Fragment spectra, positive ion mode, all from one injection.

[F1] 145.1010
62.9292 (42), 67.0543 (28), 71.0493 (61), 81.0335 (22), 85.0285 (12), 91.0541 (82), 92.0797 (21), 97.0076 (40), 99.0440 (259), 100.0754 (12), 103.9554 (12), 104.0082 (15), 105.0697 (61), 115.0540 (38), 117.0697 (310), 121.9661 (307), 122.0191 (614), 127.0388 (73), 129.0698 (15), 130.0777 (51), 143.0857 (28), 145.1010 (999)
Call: Ion formula probably C11H13+. Possibly formed in the source. tR 12.5 min.

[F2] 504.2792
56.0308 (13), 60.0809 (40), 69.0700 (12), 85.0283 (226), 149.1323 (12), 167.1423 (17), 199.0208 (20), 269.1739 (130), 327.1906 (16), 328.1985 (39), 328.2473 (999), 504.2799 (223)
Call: Neutral losses: C6H8O6 to 328.2473. Low-mass fragments fit 85.0283 C4H5O2+. Possible markers: 85.0283 (the acylcarnitine marker). Formula: undetermined. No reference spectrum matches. tR 12.3 min.

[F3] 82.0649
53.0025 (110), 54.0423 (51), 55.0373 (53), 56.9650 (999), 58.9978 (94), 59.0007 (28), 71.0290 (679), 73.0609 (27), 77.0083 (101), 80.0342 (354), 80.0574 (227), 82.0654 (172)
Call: Composition C5H8N+; not identified further. Another ion of the same compound would help confirm this. Much of the strong signal is not assigned to this ion. tR 12.4 min.

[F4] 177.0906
55.0544 (49, C4H7+), 79.0542 (13), 81.0698 (14), 91.0539 (62, C7H7+ (C4H6O2 lost)), 93.0696 (29), 95.0853 (13), 105.0697 (88, C8H9+ (C3H4O2 lost)), 107.0853 (66, C8H11+ (C3H2O2 lost)), 115.0537 (15), 117.0696 (747, C9H9+ (C2H4O2 lost)), 119.0853 (230, C9H11+ (C2H2O2 lost)), 121.0646 (51, C8H9O+ (C3H4O lost)), 121.1008 (34), 130.0775 (13), 131.0853 (127, C10H11+ (CH2O2 lost)), 144.0927 (22), 145.0286 (12), 149.0957 (59, C10H13O+ (CO lost)), 149.1323 (12), 159.0815 (23), 159.1165 (999), 177.0906 (590, C11H13O2+ precursor)
Call: Composition C11H13O2+; not identified further. Confidence 1.00. tR 12.4 min.
Ranked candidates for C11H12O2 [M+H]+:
17% Cinnamyl acetate, CC(=O)OCC=Cc1ccccc1
83% not listed

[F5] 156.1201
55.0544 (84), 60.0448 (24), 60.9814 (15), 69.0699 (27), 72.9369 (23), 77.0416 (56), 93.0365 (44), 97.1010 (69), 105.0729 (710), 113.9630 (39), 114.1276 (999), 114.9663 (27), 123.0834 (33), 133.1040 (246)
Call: Formula: undetermined. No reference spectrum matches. tR 12.6 min.

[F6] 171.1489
55.0545 (24, C4H7+), 62.9705 (9), 69.0697 (16), 72.0443 (290, C3H6NO+ (C6H13N lost)), 77.9719 (10), 83.0854 (70, C6H11+ (C3H8N2O lost)), 89.0708 (523, C3H9N2O+ (C6H10 lost)), 115.0540 (48), 128.0618 (127), 129.0697 (12), 134.0862 (11), 143.0494 (11), 143.0854 (139), 145.0644 (10), 148.0185 (12), 153.0692 (18), 156.0644 (12), 171.1489 (999, C9H19N2O+ precursor)
Call: Tentatively 3-Cyclohexyl-1,1-dimethylurea, CN(C)C(=O)NC1CCCCC1 (C9H18N2O, [M+H]+). A better scan would help confirm this. Confidence 0.52. tR 12.4 min.
Ranked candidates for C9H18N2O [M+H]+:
52% 3-Cyclohexyl-1,1-dimethylurea, CN(C)C(=O)NC1CCCCC1
48% not listed

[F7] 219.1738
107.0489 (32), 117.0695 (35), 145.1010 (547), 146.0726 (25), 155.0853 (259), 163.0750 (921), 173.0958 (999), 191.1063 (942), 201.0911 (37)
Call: Composition C15H23O+; not identified further. tR 12.3 min.

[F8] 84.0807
53.0206 (185), 56.0497 (999, C3H6N+ (C2H4 lost)), 84.0807 (611, C5H10N+ precursor)
Call: Likely formula C5H9N ([M+H]+, ion C5H10N+). A better scan would help confirm this. Confidence 0.89. tR 12.6 min.
Ranked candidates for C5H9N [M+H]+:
13% 2-Methylbutyronitrile, CCC(C)C#N
3% 1-methyl-1-azaspiro[2.2]pentane, CN1CC12CC2
3% N-ethylcyclopropen-1-amine, CCNC1=CC1
81% not listed

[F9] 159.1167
55.0545 (23, C4H7+), 55.9347 (37), 67.0790 (15), 76.9329 (35), 85.0283 (43), 91.0541 (62, C7H7+ (C5H8 lost)), 92.0785 (16), 105.0700 (24, C8H9+ (C4H6 lost)), 117.0697 (492, C9H9+ (C3H6 lost)), 117.9594 (119), 120.0388 (14), 125.0022 (14), 128.9507 (29), 130.0780 (14), 131.0491 (14), 131.0853 (176, C10H11+ (C2H4 lost)), 131.1179 (154), 135.9701 (56), 144.0928 (37), 146.9611 (35), 153.9554 (26), 159.1166 (999, C12H15+ precursor)
Call: Ion formula probably C12H15+. Possibly formed in the source. Confidence 0.68. tR 12.6 min.

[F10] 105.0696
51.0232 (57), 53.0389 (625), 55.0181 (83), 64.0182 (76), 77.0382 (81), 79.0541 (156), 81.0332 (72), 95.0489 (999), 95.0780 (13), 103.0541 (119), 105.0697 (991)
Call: Composition C8H9+; not identified further. tR 12.4 min.

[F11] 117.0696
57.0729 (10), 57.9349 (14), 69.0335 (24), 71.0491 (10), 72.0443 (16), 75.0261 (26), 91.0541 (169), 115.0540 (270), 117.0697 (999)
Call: Composition C9H9+; not identified further. tR 12.4 min.

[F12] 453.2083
92.0802 (20), 166.9899 (18), 180.1460 (28), 181.0103 (30), 199.0214 (104, C6H8NaO6+), 229.7455 (15), 243.1011 (21), 260.1557 (16), 275.0654 (20), 277.1128 (12), 277.1411 (342, C14H22NaO4+), 277.1770 (999, C15H26NaO3+), 277.2070 (26), 435.1610 (25), 453.2135 (113, C21H34NaO9+ precursor)
Call: Likely formula C21H34O9 ([M+Na]+, ion C21H34NaO9+). Confidence 0.85. tR 12.5 min.

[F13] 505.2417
51.9758 (14), 85.0282 (21), 95.0855 (24), 171.1195 (18), 181.1197 (295, C9H18NaO2+), 189.0159 (31), 255.1373 (129, C17H19O2+), 266.1795 (19), 311.2001 (399, C21H27O2+), 329.1353 (999, C17H22NaO5+), 329.1661 (45), 329.2099 (661, C21H29O3+), 329.2501 (29), 335.1996 (31), 353.2110 (28), 376.2031 (53), 394.2128 (50), 440.9679 (19), 469.2206 (50), 470.3505 (19), 487.2326 (70), 505.2371 (340, C25H38NaO9+ precursor)
Call: Ion formula probably C25H38NaO9+. A better scan would help confirm this. Confidence 0.59. tR 12.6 min.
Ranked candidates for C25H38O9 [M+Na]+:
15% 11-beta-hydroxyandrosterone-3-glucuronide, CC12CC(O)C3C(CCC4CC(OC5OC(C(=O)O)C(O)C(O)C5O)CCC43C)C1CCC2=O
85% not listed

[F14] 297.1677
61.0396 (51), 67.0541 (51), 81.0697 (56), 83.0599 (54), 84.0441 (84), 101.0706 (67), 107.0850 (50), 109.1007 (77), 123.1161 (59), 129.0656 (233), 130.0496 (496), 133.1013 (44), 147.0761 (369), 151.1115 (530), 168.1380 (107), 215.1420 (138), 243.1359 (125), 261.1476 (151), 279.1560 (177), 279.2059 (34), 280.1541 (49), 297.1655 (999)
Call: Neutral losses: 2 H2O to 261.1476, 3 H2O to 243.1359. Low-mass fragments fit 168.1380 C10H18NO+, 151.1115 C10H15O+, 147.0761 C5H11N2O3+, 133.1013 C10H13+, 123.1161 C9H15+, 109.1007 C8H13+, 107.0850 C8H11+, 101.0706 C4H9N2O+, 84.0441 C4H6NO+, 83.0599 C4H7N2+, 81.0697 C6H9+, 67.0541 C5H7+. Possible markers: 84.0441 (glutamate or glutamine fragment). Formula: undetermined. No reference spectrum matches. tR 12.4 min.

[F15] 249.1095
67.0543 (38, C5H7+), 79.0539 (38, C6H7+), 81.0696 (51, C6H9+), 93.0699 (45, C7H9+), 95.0852 (56, C7H11+), 107.0853 (75, C8H11+), 119.0854 (39, C9H11+), 121.1009 (55, C9H13+), 133.1007 (65, C10H13+), 135.1165 (67, C10H15+), 147.1166 (36, C11H15+), 161.0957 (53, C11H13O+ (CH5NaO3 lost)), 189.1261 (37), 189.1631 (82), 203.1181 (63), 203.1427 (61), 207.1012 (48, C12H15O3+ (H3NaO lost)), 213.1625 (41), 231.1012 (77), 231.1375 (90), 231.1746 (113), 249.1092 (999, C12H18NaO4+ precursor)
Call: Ion formula probably C12H18NaO4+. Another ion of the same compound would help confirm this. Confidence 0.86. tR 12.5 min.

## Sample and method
Organism or sample type: Homo sapiens
Preparation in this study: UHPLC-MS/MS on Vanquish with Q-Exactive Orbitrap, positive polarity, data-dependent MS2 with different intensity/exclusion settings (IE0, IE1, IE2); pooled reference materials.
Sample: material: urine; method: LC-MS/MS positive, data-dependent MS2 setting IE2; treatment: smokers
Data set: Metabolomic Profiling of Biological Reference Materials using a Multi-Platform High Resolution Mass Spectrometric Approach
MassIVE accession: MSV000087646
